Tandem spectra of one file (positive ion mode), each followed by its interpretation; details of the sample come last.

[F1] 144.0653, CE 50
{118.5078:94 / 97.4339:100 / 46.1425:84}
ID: Ion formula C6H10NO3+; adduct and structure open. This scan alone may not settle the call. Much of the strong signal is not assigned to this ion. The spectrum may be mixed. Retention time: 6.2 min.

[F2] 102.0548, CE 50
{98.0719:26 / 60.0807:65 / 56.0494:100 "C3H6N+" / 43.0541:24 "C3H7+"}
ID: Likely formula C4H7NO2 ([M+H]+, ion C4H8NO2+). Confidence 0.86. The spectrum may be mixed. Retention time: 6.3 min.
Chance of each structure for C4H7NO2 [M+H]+: Homoserine lactone, NC1CCOC1=O (0.09); 2-aminobut-3-enoic acid, C=CC(N)C(=O)O (0.04); none of these (0.87)

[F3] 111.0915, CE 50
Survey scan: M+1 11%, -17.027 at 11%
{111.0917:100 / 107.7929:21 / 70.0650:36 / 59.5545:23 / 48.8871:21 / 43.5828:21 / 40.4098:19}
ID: Ion formula C6H11N2+; adduct and structure open. Another ion of the same compound would help confirm this. Retention time: 6.3 min.

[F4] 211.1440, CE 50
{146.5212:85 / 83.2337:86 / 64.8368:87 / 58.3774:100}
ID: Ion formula C11H19N2O2+; adduct and structure open. This scan alone may not settle the call. Much of the strong signal is not assigned to this ion. The spectrum may be mixed. Retention time: 6.3 min.

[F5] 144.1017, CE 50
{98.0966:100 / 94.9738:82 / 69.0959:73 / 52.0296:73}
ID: Ion formula C7H14NO2+; adduct and structure open. The spectrum may be mixed. Retention time: 6.3 min.

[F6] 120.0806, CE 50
{120.0804:100 "precursor" / 103.0543:39 "C8H7+" / 74.0601:41 / 56.0495:35 "C3H6N+"}
ID: Ion formula C8H10N+; adduct and structure open. Confidence 0.98. The spectrum may be mixed. Retention time: 6.4 min.

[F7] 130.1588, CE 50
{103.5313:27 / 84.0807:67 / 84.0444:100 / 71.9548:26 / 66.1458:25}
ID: Tentative composition C8H20N+. Much of the strong signal is not assigned to this ion. The spectrum may be mixed. Retention time: 6.4 min.

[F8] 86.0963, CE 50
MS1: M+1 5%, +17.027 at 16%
{86.0963:100 "precursor" / 69.0700:13 "C5H9+" / 57.5909:5 / 54.8744:8 / 44.0494:16 "C2H6N+"}
ID: Likely formula C5H11N ([M+H]+, ion C5H12N+). Confidence 0.88. Retention time: 6.4 min.
Chance of each structure: Piperidine, C1CCNCC1 as [M+H]+ (0.08); 4-aminopentan-2-ol, CC(N)CC(C)O as [M+H-H2O]+ (0.05); 3-methylbutan-1-imine, CC(C)CC=N as [M+H]+ (0.03); none of these (0.84)

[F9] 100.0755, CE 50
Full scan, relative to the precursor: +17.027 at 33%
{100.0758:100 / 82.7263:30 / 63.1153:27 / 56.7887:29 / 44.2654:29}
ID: Ion formula C5H10NO+; adduct and structure open. This scan alone may not settle the call. Much of the strong signal is not assigned to this ion. Retention time: 6.5 min.

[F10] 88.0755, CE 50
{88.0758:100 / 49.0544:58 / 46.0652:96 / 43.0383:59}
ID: Tentative composition C4H10NO+. The spectrum may be mixed. Retention time: 6.5 min.

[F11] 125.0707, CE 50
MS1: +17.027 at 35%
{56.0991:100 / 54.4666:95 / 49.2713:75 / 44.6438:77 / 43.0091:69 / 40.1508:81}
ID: Tentative composition C6H9N2O+. May be an in-source fragment. Much of the strong signal is not assigned to this ion. Retention time: 6.5 min.

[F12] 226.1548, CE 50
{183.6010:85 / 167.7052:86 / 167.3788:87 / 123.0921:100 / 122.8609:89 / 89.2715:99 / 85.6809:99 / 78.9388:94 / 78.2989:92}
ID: Ion formula C11H20N3O2+; adduct and structure open. This scan alone may not settle the call. Much of the strong signal is not assigned to this ion. The spectrum may be mixed. Retention time: 6.6 min.

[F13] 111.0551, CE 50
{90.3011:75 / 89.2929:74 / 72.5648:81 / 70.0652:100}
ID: Tentative composition C5H7N2O+. May be an in-source fragment. Much of the strong signal is not assigned to this ion. The spectrum may be mixed. Retention time: 6.7 min.

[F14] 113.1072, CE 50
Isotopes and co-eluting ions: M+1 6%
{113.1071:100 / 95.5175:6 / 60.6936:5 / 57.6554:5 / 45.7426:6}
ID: Tentative composition C6H13N2+. Another ion of the same compound would help confirm this. Retention time: 6.7 min.

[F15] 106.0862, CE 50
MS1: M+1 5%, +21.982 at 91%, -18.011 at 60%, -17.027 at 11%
{60.0444:100 "C2H6NO+" / 58.3618:38 / 42.0338:49 "C2H4N+"}
ID: Likely Diethanolamine, OCCNCCO (C4H11NO2, [M+H]+). Likely class: Organonitrogen compounds. This scan alone may not settle the call. Confidence 0.84. Retention time: 6.7 min.
Chance of each structure for C4H11NO2 [M+H]+: Diethanolamine, OCCNCCO (0.84); none of these (0.16)

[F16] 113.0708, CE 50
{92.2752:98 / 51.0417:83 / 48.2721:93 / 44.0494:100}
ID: Ion formula C5H9N2O+; adduct and structure open. Another ion of the same compound would help confirm this. The spectrum may be mixed. Retention time: 6.7 min.

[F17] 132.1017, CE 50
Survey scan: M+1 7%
{86.0963:100 "C5H12N+" / 83.1085:9 / 69.0699:11 "C5H9+" / 47.0617:9 / 44.0495:14 "C2H6N+"}
ID: Likely formula C6H13NO2 ([M+H]+, ion C6H14NO2+). Likely class: Carboxylic acids and derivatives. Confidence 0.81. Retention time: 6.8 min.
Chance of each structure for C6H13NO2 [M+H]+: Isoleucine, CCC(C)C(N)C(=O)O (0.26); Leucine, CC(C)CC(N)C(=O)O (0.07); none of these (0.67)

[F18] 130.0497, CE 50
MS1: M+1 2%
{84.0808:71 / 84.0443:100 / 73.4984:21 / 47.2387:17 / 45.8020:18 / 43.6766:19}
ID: Ion formula C5H8NO3+; adduct and structure open. Much of the strong signal is not assigned to this ion. Retention time: 6.8 min.

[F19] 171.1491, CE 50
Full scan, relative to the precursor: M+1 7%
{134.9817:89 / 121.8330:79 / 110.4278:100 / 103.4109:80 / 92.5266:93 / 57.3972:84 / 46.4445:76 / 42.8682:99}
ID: Ion formula C9H19N2O+; adduct and structure open. This scan alone may not settle the call. Much of the strong signal is not assigned to this ion. Retention time: 6.8 min.

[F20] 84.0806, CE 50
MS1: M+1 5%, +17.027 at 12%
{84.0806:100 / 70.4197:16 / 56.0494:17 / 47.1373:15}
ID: Ion formula C5H10N+; adduct and structure open. This scan alone may not settle the call. Retention time: 6.8 min.

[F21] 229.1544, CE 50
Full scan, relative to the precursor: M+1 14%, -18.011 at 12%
{229.1551:7 "precursor" / 199.8256:4 / 88.1126:4 "C5H14N+" / 70.0650:100 "C4H8N+" / 59.9286:4}
ID: Tentative composition C11H21N2O3+. Confidence 0.83. Retention time: 6.8 min.

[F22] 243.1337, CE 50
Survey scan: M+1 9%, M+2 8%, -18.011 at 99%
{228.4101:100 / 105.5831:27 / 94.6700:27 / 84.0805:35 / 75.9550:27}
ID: Ion formula C11H19N2O4+; adduct and structure open. This scan alone may not settle the call. Much of the strong signal is not assigned to this ion. Retention time: 6.8 min.

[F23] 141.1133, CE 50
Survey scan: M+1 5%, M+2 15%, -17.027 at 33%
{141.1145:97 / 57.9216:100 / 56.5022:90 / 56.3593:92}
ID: Ion formula C6H13N4+; adduct and structure open. This scan alone may not settle the call. Much of the strong signal is not assigned to this ion. Retention time: 6.8 min.

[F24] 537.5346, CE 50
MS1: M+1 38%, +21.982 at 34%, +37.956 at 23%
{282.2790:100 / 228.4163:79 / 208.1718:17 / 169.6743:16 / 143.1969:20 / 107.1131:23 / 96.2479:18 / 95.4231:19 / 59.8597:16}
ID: Ion formula C34H69N2O2+; adduct and structure open. Much of the strong signal is not assigned to this ion. Retention time: 6.8 min.

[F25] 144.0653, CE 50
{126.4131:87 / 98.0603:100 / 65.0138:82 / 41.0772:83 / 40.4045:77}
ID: Ion formula C6H10NO3+; adduct and structure open. This scan alone may not settle the call. Much of the strong signal is not assigned to this ion. The spectrum may be mixed. Retention time: 6.8 min.

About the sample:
Acquired on: Thermo Orbitrap Exploris 240
Run type: blank
Run details: material: Bacterial cells
Title: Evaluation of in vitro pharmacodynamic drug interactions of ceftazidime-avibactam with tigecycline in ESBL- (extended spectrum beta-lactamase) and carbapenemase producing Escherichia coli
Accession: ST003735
